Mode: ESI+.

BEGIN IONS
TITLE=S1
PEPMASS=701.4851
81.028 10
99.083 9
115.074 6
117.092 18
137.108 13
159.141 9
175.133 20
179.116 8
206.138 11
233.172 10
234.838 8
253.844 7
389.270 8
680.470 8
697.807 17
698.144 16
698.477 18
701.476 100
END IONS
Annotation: Low-mass fragments fit 117.092 C6H13O2+. Formula: undetermined. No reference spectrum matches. Retention 9.6 min.

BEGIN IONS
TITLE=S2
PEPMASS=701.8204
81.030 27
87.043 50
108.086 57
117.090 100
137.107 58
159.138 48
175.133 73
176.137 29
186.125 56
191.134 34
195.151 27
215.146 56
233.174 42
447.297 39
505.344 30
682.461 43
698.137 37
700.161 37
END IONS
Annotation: Low-mass fragments fit 159.138 C9H19O2+, 137.107 C8H13N2+. Formula: undetermined. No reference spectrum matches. Retention 9.6 min.

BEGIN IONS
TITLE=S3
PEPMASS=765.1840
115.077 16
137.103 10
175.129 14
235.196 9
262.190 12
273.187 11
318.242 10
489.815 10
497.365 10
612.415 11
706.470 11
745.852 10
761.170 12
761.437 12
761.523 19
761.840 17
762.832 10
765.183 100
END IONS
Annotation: Best ion formula, uncertain: C32H38NaO20+. This scan alone may not settle the call. Retention 9.6 min.

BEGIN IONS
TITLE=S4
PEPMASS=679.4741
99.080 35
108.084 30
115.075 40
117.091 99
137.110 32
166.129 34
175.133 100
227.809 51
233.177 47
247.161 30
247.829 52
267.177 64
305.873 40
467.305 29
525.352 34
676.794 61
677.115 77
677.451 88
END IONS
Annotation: Low-mass fragments fit 117.091 C6H13O2+, 99.080 C6H11O+. Formula: undetermined. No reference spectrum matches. Retention 9.7 min.

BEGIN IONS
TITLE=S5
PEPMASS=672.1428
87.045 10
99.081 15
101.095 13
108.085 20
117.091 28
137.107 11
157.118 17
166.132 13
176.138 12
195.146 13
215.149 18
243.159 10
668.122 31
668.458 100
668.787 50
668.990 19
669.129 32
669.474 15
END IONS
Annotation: Low-mass fragments fit 137.107 C8H13N2+, 117.091 C6H13O2+, 99.081 C6H11O+. Formula: undetermined. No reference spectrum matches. Retention 9.7 min.

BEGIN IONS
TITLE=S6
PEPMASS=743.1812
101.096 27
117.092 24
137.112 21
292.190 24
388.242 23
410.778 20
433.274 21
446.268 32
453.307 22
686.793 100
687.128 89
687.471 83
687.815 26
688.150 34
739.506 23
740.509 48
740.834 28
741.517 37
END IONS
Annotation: Low-mass fragments fit 101.096 C6H13O+. Formula: undetermined. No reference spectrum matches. Retention 9.8 min.

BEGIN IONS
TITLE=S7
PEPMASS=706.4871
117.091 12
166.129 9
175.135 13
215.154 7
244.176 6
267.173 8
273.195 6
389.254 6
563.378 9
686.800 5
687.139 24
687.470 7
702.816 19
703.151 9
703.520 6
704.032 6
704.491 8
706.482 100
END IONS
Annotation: Low-mass fragments fit 117.091 C6H13O2+. Formula: undetermined. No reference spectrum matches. Retention 9.9 min.

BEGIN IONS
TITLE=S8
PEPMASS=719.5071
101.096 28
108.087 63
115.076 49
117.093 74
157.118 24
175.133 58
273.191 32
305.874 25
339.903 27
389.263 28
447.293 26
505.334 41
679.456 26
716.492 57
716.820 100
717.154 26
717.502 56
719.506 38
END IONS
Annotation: Low-mass fragments fit 115.076 C6H11O2+, 101.096 C6H13O+. Formula: undetermined. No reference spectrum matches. Retention 9.9 min.

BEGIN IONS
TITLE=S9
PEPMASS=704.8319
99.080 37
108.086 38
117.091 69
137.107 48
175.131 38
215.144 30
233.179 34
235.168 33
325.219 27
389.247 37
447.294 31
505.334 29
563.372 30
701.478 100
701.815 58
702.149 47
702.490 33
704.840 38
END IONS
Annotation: Low-mass fragments fit 137.107 C8H13N2+, 117.091 C6H13O2+. Formula: undetermined. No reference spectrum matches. Retention 10.0 min.

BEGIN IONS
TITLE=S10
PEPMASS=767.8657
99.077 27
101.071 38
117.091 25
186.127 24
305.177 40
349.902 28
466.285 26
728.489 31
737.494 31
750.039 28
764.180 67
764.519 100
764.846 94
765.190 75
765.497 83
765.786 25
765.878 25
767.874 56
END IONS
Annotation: Low-mass fragments fit 117.091 C6H13O2+, 101.071 C4H9N2O+. Formula: undetermined. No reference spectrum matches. Retention 10.0 min.

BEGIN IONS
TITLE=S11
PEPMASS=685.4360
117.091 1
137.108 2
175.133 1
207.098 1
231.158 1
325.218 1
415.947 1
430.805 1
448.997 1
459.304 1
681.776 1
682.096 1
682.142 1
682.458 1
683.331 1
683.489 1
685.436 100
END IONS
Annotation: Ion formula C42H63NaO4P+; adduct and structure open. This ion alone may not settle the call. Retention 10.0 min.

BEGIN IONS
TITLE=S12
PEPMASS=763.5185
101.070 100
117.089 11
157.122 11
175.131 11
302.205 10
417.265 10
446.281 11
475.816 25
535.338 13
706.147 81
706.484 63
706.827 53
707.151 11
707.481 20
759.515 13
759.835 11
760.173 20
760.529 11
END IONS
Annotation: Low-mass fragments fit 157.122 C9H17O2+, 101.070 C4H9N2O+. Formula: undetermined. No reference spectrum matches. Retention 10.0 min.

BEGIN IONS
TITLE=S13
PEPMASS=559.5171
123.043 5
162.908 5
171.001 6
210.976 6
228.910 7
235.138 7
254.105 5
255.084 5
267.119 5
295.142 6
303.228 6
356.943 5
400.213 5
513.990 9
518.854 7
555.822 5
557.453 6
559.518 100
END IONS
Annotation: Best ion formula, uncertain: C34H68N2NaO2+. This ion alone may not settle the call. Retention 10.3 min.

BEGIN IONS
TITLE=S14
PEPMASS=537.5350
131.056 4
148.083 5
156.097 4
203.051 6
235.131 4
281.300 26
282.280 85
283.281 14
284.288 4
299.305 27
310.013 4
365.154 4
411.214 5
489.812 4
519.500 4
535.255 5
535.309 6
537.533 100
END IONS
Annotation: Best ion formula, uncertain: C34H69N2O2+. This scan alone may not settle the call. Retention 10.3 min.
